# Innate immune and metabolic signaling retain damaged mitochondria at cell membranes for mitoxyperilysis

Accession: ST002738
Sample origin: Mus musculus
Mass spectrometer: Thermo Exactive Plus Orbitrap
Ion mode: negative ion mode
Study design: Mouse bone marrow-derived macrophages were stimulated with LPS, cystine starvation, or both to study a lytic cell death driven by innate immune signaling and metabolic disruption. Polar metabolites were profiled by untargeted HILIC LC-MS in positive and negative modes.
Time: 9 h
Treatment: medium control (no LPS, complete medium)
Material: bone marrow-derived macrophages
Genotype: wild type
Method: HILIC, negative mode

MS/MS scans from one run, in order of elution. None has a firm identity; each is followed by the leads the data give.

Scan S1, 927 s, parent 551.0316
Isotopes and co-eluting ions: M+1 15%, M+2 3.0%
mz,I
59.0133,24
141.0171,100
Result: Likely salt cluster ion: C14H21O14Na6-. Estimated probability 0.94.

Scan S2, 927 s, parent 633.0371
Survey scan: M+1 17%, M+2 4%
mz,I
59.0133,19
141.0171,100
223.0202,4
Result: Likely salt cluster ion: C16H24O16Na7-. Estimated probability 0.83.

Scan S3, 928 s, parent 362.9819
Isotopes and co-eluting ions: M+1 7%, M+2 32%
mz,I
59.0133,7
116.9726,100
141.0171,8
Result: Likely salt cluster ion: C8H12O8ClNa4-. Estimated probability 0.97.

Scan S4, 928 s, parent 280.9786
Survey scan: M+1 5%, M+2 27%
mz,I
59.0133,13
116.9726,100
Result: Likely salt cluster ion: C6H9O6ClNa3-. Estimated probability 0.95.

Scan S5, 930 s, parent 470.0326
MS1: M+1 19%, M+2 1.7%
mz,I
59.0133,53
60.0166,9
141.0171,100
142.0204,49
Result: Likely magnesium adduct ion: MgC18H15O12Na-. Estimated probability 0.59.

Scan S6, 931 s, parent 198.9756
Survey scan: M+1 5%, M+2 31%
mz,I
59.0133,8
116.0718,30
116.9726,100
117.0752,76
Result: Likely salt cluster ion: C4H6O4ClNa2-. Estimated probability 0.96.

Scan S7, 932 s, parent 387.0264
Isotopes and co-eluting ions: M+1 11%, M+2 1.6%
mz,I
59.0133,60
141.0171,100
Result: Likely salt cluster ion: C10H15O10Na4-. Estimated probability 0.95.

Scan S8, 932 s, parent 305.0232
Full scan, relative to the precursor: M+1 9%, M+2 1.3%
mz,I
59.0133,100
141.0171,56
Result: Likely salt cluster ion: C8H12O8Na3-. Estimated probability 0.97.

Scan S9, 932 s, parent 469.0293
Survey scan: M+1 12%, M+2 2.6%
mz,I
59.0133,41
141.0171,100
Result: Likely salt cluster ion: C12H18O12Na5-. Estimated probability 0.92.

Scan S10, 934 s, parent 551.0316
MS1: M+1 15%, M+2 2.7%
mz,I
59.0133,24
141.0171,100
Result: Likely salt cluster ion: C14H21O14Na6-. Estimated probability 0.94.

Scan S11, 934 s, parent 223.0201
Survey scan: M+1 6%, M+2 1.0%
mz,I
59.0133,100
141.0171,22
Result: Likely salt cluster ion: C6H9O6Na2-. Estimated probability 0.97.

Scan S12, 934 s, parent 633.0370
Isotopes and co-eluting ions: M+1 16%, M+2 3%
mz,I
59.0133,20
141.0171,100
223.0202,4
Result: Likely salt cluster ion: C16H24O16Na7-. Estimated probability 0.83.

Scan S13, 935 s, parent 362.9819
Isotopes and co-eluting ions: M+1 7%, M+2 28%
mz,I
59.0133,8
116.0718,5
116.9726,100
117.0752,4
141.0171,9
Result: Likely salt cluster ion: C8H12O8ClNa4-. Estimated probability 0.97.

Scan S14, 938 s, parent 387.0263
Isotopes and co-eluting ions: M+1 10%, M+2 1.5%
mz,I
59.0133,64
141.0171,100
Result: Likely salt cluster ion: C10H15O10Na4-. Estimated probability 0.95.

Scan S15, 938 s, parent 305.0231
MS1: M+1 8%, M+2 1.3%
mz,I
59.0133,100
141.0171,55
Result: Likely salt cluster ion: C8H12O8Na3-. Estimated probability 0.97.
